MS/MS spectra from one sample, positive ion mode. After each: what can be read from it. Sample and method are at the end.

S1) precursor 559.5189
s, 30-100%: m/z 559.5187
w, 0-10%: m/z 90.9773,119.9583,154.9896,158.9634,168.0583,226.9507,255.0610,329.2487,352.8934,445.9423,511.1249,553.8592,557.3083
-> Tentative composition C34H68N2NaO2+. This ion alone may not settle the call. Elutes at 10.3 min.

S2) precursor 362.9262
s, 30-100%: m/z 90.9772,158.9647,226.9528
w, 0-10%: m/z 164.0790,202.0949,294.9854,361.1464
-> Likely inorganic or metal-containing ion. Estimated probability 0.80. Elutes at 10.1 min.

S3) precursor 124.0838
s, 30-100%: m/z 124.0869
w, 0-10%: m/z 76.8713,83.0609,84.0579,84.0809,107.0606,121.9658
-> Unassigned. Elutes at 9.9 min.

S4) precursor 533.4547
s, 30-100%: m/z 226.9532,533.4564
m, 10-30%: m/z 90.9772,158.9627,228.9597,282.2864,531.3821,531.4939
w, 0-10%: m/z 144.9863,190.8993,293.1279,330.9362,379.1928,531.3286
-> Composition C32H62NaO4+; not identified further. This ion alone may not settle the call. Some main peaks are unassigned, so the spectrum may be mixed. Elutes at 10.0 min.

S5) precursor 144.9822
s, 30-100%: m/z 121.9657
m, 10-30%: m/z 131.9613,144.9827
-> Likely inorganic or metal-containing ion. Estimated probability 0.80. Elutes at 9.9 min.

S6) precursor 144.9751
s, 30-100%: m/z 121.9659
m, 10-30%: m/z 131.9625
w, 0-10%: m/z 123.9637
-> Likely inorganic or metal-containing ion. This scan alone may not settle the call. Estimated probability 0.77. Elutes at 10.1 min.

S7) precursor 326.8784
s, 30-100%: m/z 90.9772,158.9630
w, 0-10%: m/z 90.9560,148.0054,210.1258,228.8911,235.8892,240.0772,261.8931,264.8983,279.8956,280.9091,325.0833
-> Probably not a sample metabolite as such: salt cluster ion, C2H6O6Cl2Na4K+. Estimated probability 0.97. Elutes at 10.1 min.

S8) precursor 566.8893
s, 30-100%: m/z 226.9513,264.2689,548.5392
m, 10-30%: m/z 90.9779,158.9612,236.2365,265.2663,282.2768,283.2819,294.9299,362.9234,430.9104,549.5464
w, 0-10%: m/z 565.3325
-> Likely inorganic or metal-containing ion. This scan alone may not settle the call. Estimated probability 0.76. Elutes at 10.4 min.

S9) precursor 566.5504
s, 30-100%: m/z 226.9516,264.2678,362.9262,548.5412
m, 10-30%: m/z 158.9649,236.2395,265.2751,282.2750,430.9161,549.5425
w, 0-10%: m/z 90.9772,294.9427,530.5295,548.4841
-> Composition C36H72NO3+; not identified further. This scan alone may not settle the call. Elutes at 10.4 min.

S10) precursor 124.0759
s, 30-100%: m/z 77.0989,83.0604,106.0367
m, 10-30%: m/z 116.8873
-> Composition C7H10NO+; not identified further. Elutes at 9.9 min.

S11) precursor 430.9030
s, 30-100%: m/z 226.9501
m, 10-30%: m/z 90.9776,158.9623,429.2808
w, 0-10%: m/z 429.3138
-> Likely inorganic or metal-containing ion. Estimated probability 0.80. Elutes at 9.9 min.

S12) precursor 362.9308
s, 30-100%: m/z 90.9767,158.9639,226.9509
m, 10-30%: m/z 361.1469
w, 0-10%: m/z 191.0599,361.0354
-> Probably not a sample metabolite as such: salt cluster ion, C2H9O10SNa6+. Estimated probability 0.97. Elutes at 10.2 min.

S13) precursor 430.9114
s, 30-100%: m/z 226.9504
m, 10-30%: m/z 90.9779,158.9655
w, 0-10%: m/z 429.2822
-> Likely inorganic or metal-containing ion. Estimated probability 0.80. Elutes at 10.2 min.

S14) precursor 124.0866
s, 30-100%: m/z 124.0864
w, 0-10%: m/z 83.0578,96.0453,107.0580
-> Composition C6H10N3+; not identified further. Elutes at 10.1 min.

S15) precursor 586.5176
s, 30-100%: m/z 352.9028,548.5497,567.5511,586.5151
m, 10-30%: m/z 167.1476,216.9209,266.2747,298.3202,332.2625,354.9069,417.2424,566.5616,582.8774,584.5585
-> Composition C36H69NNaO3+; not identified further. This ion alone may not settle the call. Some main peaks are unassigned, so the spectrum may be mixed. Elutes at 9.8 min.

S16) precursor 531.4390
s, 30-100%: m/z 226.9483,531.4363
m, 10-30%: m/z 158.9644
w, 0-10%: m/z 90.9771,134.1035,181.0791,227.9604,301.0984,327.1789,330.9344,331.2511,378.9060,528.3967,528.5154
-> Tentative composition C32H60NaO4+. This ion alone may not settle the call. Elutes at 10.1 min.

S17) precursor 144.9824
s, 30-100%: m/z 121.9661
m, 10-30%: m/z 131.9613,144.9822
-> Likely inorganic or metal-containing ion. Estimated probability 0.80. Elutes at 10.3 min.

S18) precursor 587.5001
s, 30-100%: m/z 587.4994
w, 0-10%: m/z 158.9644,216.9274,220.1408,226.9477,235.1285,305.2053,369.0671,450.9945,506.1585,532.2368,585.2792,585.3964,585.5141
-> Tentative composition C36H68NaO4+. This ion alone may not settle the call. Elutes at 10.4 min.

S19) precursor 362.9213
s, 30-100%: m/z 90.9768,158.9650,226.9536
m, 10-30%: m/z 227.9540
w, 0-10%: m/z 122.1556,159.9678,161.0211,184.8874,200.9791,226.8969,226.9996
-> Likely inorganic or metal-containing ion. Estimated probability 0.80. Elutes at 10.2 min.

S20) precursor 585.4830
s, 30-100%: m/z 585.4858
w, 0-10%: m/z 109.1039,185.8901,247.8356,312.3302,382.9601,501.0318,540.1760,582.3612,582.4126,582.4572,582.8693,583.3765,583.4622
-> Tentative composition C36H66NaO4+. This scan alone may not settle the call. Elutes at 10.0 min.

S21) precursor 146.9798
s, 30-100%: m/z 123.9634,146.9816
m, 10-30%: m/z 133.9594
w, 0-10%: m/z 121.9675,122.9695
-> Likely inorganic or metal-containing ion. Estimated probability 0.80. Elutes at 10.2 min.

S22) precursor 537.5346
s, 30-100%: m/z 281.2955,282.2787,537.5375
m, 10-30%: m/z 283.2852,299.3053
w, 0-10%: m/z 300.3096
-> [M+H]+ of C34H68N2O2; a weak lead is N-[2-(hexadecanoylamino)ethyl]hexadecanamide, CCCCCCCCCCCCCCCC(=O)NCCNC(=O)CCCCCCCCCCCCCCC or something close to it. Likely class: Fatty Acyls. This scan alone may not settle the call. Estimated probability 0.59. Elutes at 10.4 min.
Candidates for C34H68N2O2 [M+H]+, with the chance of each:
N-[2-(hexadecanoylamino)ethyl]hexadecanamide, CCCCCCCCCCCCCCCC(=O)NCCNC(=O)CCCCCCCCCCCCCCC 0.59
other 0.41
Annotated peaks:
281.2955 = C18H37N2+
282.2787 = C18H36NO+
299.3053 = C18H39N2O+
537.5375 = C34H69N2O2+ (precursor)

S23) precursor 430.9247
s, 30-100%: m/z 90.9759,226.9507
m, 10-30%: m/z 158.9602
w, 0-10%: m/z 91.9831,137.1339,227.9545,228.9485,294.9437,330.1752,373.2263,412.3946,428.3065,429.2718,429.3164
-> Likely inorganic or metal-containing ion. Estimated probability 0.80. Elutes at 10.1 min.

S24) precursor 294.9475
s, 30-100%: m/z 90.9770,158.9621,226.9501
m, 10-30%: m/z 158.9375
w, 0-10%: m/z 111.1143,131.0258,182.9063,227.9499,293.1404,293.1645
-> Likely inorganic or metal-containing ion. Estimated probability 0.80. Elutes at 10.3 min.

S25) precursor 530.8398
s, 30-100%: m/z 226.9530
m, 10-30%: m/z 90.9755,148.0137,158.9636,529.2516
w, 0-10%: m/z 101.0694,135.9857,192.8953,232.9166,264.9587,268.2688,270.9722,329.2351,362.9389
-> Likely inorganic or metal-containing ion. This scan alone may not settle the call. Estimated probability 0.64. Elutes at 9.8 min.

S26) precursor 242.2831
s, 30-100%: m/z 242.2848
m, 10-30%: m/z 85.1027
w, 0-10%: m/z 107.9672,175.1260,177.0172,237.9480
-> Composition C16H36N+; not identified further. This scan alone may not settle the call. Elutes at 10.2 min.

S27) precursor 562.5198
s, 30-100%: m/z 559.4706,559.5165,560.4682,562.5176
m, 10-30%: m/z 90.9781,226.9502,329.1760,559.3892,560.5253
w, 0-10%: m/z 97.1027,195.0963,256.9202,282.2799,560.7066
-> Tentative composition C36H68NO3+. This scan alone may not settle the call. Some main peaks are unassigned, so the spectrum may be mixed. Elutes at 10.0 min.

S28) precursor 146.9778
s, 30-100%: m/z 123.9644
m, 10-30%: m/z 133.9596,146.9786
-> Likely inorganic or metal-containing ion. Estimated probability 0.80. Elutes at 9.8 min.

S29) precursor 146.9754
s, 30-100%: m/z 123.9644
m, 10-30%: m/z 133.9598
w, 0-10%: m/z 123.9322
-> Likely inorganic or metal-containing ion. Estimated probability 0.80. Elutes at 9.9 min.

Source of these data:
Organism: Homo sapiens
Instrument: impact
Study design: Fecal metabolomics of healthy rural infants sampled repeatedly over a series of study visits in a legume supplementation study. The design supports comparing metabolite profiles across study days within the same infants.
Time: day 24
Clinical group: healthy
Material: feces
Method: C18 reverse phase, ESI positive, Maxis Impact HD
Extract: ethanol-water (9:1)
Study: Malawi Legume Study
